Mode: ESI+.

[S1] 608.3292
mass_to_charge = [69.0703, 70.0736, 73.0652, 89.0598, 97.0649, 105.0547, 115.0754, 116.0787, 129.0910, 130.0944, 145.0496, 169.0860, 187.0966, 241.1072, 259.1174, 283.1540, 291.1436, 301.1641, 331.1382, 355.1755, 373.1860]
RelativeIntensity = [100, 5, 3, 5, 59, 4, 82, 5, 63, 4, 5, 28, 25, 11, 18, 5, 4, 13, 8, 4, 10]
Low-mass fragments fit 69.0703 C5H9+. Tentative formulas, best first: C28H50NO13+, score 0.09. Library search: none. tR 304 s.

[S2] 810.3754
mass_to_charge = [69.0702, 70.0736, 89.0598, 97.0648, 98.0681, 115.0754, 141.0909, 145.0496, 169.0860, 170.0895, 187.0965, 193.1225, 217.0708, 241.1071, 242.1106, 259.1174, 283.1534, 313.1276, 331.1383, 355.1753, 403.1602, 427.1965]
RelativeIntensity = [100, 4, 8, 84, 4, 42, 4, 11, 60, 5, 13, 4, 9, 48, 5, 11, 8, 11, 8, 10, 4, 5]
Low-mass fragments fit 89.0598 C4H9O2+, 69.0702 C5H9+. No confident formula. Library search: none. tR 304 s.

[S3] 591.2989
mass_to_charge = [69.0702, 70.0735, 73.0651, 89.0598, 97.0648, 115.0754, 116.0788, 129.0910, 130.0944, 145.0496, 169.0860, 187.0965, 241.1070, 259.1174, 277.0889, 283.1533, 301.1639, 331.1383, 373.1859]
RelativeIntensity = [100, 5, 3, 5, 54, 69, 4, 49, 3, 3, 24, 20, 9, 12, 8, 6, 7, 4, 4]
Low-mass fragments fit 69.0702 C5H9+. Tentative formulas, best first: C32H47O8S+, score 0.14. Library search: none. tR 304 s.

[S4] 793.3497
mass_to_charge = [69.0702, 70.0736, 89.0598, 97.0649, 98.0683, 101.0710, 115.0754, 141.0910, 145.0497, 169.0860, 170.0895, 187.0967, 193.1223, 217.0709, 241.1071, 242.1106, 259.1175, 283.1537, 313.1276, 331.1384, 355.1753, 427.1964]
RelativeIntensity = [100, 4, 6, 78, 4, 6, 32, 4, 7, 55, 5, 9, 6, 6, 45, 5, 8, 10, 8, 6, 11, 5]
Low-mass fragments fit 101.0710 C4H9N2O+, 89.0598 C4H9O2+, 69.0702 C5H9+. No confident formula. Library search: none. tR 304 s.

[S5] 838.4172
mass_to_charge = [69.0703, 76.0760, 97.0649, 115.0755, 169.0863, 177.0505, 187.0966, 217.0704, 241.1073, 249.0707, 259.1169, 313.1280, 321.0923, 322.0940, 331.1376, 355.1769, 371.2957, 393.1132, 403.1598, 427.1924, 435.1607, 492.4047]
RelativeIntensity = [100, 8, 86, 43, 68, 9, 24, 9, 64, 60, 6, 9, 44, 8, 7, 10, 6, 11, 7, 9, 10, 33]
Low-mass fragments fit 76.0760 C3H10NO+, 69.0703 C5H9+. No confident formula. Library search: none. tR 305 s.

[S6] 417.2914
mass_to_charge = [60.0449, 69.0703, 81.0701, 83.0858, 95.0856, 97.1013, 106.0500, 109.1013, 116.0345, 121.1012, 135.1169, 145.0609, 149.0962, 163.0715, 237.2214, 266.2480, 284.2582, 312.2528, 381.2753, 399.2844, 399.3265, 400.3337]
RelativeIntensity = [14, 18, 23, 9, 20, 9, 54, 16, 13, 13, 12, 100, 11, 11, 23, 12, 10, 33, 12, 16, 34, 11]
Low-mass fragments fit 145.0609 C5H9N2O3+, 135.1169 C10H15+, 121.1012 C9H13+, 116.0345 C4H6NO3+, 109.1013 C8H13+, 106.0500 C3H8NO3+, 97.1013 C7H13+, 95.0856 C7H11+, 83.0858 C6H11+, 81.0701 C6H9+, 69.0703 C5H9+, 60.0449 C2H6NO+. No confident formula. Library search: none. tR 305 s.

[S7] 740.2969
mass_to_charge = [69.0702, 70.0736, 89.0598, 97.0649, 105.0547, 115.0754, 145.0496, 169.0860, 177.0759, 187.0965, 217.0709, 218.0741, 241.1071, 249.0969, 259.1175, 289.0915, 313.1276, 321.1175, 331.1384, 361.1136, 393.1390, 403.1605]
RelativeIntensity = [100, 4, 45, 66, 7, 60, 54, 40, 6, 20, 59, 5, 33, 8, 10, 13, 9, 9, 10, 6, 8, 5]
Tentative formulas, best first: C31H50NO19+, score 0.57. The first would be C31H46O19 as [M+NH4]+. Assuming C31H50NO19+: main product ions: 403.1605 C18H27O10+, 393.1390 C16H25O11+, 361.1136 C15H21O10+, 331.1384 C15H23O8+, 321.1175 C13H21O9+, 313.1276 C15H21O7+, 289.0915 C12H17O8+, 259.1175 C12H19O6+, 249.0969 C10H17O7+, 241.1071 C12H17O5+, 217.0709 C9H13O6+, 187.0965 C9H15O4+, 177.0759 C7H13O5+, 169.0860 C9H13O3+, 145.0496 C6H9O4+, 115.0754 C6H11O2+, 105.0547 C4H9O3+, 97.0649 C6H9O+, 89.0598 C4H9O2+, 69.0702 C5H9+. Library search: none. tR 305 s.

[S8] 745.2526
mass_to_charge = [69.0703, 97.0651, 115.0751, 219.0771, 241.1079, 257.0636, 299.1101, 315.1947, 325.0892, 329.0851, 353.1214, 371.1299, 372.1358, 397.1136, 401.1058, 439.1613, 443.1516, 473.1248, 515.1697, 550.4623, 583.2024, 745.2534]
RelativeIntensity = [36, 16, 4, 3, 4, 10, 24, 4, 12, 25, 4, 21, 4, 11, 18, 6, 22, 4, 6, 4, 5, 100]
Mass differences fit C6H10O5 to 583.2024. Low-mass fragments fit 97.0651 C6H9O+, 69.0703 C5H9+. Tentative formulas, best first: C31H46NaO19+, score 0.15. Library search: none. tR 306 s.

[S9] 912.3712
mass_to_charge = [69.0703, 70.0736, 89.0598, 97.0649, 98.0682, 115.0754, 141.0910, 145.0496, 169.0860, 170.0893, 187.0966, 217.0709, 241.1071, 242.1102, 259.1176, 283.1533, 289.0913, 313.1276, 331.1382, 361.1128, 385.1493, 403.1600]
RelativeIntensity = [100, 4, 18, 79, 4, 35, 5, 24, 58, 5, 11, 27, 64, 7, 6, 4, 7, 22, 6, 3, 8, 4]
Low-mass fragments fit 89.0598 C4H9O2+, 69.0703 C5H9+. Often a marker: 89.0598 (polyethylene glycol unit); isomers are possible. No confident formula. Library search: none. tR 306 s.

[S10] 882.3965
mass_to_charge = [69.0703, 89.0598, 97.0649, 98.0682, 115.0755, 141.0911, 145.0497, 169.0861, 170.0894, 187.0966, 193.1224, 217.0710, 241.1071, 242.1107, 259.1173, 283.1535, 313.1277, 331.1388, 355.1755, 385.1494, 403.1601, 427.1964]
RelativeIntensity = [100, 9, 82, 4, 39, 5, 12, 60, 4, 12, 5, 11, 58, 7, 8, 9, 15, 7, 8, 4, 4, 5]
Low-mass fragments fit 89.0598 C4H9O2+, 69.0703 C5H9+. No confident formula. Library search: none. tR 307 s.

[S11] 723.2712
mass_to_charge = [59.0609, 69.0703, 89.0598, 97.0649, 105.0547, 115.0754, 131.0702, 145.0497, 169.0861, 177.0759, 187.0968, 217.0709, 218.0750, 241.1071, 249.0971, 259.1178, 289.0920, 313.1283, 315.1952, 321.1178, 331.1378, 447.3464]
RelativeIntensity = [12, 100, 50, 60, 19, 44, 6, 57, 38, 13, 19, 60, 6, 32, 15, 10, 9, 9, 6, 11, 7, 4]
Tentative formulas, best first: C31H47O19+, score 0.55. The first would be C31H46O19 as [M+H]+. Assuming C31H47O19+: fragment formulas: 331.1378 C15H23O8+, 321.1178 C13H21O9+, 315.1952 C20H27O3+, 313.1283 C15H21O7+, 289.0920 C12H17O8+, 259.1178 C12H19O6+, 249.0971 C10H17O7+, 241.1071 C12H17O5+, 217.0709 C9H13O6+, 187.0968 C9H15O4+, 177.0759 C7H13O5+, 169.0861 C9H13O3+, 145.0497 C6H9O4+, 131.0702 C6H11O3+, 115.0754 C6H11O2+, 105.0547 C4H9O3+, 97.0649 C6H9O+, 89.0598 C4H9O2+, 69.0703 C5H9+. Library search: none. tR 307 s.

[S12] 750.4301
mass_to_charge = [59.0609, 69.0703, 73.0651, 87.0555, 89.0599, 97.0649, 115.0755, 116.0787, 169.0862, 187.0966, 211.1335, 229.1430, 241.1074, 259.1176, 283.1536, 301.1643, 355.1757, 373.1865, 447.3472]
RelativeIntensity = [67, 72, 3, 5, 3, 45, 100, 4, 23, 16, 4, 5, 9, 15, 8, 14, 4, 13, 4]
Low-mass fragments fit 69.0703 C5H9+, 59.0609 C2H7N2+. No confident formula. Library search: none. tR 307 s.

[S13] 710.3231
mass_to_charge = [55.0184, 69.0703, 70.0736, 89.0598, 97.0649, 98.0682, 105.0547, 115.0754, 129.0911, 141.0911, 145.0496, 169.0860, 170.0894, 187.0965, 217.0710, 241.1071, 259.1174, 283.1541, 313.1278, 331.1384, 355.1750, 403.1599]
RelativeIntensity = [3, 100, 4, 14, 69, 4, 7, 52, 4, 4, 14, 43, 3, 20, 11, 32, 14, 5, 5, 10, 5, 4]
Low-mass fragments fit 105.0547 C4H9O3+, 89.0598 C4H9O2+, 69.0703 C5H9+. Tentative formulas, best first: C31H52NO17+, score 0.46. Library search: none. tR 307 s.

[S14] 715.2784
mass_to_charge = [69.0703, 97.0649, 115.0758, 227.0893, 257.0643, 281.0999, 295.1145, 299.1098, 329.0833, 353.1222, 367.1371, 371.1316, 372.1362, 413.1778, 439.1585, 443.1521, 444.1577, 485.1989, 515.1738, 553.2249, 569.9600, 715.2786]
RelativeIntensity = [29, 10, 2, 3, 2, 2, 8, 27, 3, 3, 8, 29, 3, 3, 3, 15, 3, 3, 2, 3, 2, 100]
Low-mass fragments fit 115.0758 C6H11O2+, 69.0703 C5H9+. Tentative formulas, best first: C31H48NaO17+, score 0.21. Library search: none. tR 308 s.

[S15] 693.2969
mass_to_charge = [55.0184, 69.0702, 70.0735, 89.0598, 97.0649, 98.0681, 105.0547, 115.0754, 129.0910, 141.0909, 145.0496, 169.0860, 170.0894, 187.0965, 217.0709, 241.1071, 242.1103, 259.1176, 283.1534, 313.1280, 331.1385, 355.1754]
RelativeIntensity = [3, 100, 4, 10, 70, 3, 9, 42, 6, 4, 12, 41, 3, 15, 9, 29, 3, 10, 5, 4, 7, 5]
Tentative formulas, best first: C31H49O17+, score 0.51. The first would be C31H48O17 as [M+H]+. Assuming C31H49O17+: fragment formulas: 355.1754 C18H27O7+, 331.1385 C15H23O8+, 283.1534 C15H23O5+, 259.1176 C12H19O6+, 241.1071 C12H17O5+, 217.0709 C9H13O6+, 187.0965 C9H15O4+, 169.0860 C9H13O3+, 145.0496 C6H9O4+, 129.0910 C7H13O2+, 115.0754 C6H11O2+, 105.0547 C4H9O3+, 97.0649 C6H9O+, 89.0598 C4H9O2+, 69.0702 C5H9+. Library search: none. tR 308 s.

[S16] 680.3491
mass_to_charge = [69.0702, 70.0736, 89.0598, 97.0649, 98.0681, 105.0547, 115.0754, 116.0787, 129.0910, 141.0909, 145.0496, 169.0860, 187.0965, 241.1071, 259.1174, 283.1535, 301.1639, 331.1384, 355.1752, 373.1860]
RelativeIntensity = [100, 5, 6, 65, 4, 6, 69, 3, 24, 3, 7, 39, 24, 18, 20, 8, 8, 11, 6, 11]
Low-mass fragments fit 105.0547 C4H9O3+, 89.0598 C4H9O2+, 69.0702 C5H9+. Tentative formulas, best first: C31H54NO15+, score 0.16. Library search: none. tR 308 s.

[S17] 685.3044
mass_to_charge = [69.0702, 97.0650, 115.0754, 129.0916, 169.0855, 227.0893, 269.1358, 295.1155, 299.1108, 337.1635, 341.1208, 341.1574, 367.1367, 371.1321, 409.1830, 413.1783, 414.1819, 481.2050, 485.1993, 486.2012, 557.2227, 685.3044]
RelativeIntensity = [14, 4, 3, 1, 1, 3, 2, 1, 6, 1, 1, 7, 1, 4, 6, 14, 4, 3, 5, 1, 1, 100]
Low-mass fragments fit 129.0916 C7H13O2+, 69.0702 C5H9+. No confident formula. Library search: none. tR 308 s.

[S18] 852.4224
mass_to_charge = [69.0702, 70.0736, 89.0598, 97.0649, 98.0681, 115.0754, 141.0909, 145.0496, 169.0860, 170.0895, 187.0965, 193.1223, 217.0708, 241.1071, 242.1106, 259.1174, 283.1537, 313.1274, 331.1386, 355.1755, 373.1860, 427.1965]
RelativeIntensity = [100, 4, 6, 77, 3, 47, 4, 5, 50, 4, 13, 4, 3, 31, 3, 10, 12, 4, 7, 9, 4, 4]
Low-mass fragments fit 89.0598 C4H9O2+, 69.0702 C5H9+. No confident formula. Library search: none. tR 308 s.

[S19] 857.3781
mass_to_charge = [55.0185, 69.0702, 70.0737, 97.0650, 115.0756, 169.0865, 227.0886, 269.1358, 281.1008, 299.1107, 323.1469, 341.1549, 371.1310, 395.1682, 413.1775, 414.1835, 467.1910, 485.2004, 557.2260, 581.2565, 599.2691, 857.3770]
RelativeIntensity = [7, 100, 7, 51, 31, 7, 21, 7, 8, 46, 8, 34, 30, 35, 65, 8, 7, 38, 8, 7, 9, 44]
Low-mass fragments fit 69.0702 C5H9+, 55.0185 C3H3O+. No confident formula. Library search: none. tR 308 s.

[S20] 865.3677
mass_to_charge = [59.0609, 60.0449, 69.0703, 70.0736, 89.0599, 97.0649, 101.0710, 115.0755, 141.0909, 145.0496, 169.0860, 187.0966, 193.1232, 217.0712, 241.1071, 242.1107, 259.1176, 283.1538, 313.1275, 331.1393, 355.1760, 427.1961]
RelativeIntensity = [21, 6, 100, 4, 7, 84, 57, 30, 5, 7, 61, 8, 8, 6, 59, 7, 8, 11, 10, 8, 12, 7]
Low-mass fragments fit 101.0710 C4H9N2O+, 89.0599 C4H9O2+, 69.0703 C5H9+, 60.0449 C2H6NO+, 59.0609 C2H7N2+. No confident formula. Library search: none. tR 309 s.

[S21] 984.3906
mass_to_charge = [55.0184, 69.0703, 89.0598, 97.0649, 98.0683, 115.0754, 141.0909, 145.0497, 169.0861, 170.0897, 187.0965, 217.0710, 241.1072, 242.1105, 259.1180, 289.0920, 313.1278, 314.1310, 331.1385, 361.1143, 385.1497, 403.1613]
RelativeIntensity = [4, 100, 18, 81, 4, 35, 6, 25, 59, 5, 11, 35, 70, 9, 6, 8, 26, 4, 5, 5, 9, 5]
Low-mass fragments fit 89.0598 C4H9O2+, 69.0703 C5H9+. Often a marker: 89.0598 (polyethylene glycol unit); isomers are possible. No confident formula. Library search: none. tR 310 s.

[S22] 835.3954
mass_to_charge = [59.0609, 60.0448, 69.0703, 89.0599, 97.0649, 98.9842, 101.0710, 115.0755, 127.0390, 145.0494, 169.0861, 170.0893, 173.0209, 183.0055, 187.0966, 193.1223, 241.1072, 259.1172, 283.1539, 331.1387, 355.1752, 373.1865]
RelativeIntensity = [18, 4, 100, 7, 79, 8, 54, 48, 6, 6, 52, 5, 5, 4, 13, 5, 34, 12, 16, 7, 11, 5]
Low-mass fragments fit 101.0710 C4H9N2O+, 89.0599 C4H9O2+, 69.0703 C5H9+, 59.0609 C2H7N2+. No confident formula. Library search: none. tR 310 s.

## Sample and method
Species: Rattus norvegicus
Acquired on: Q Exactive
Material: feces
Study: ONR RatStudy
Repository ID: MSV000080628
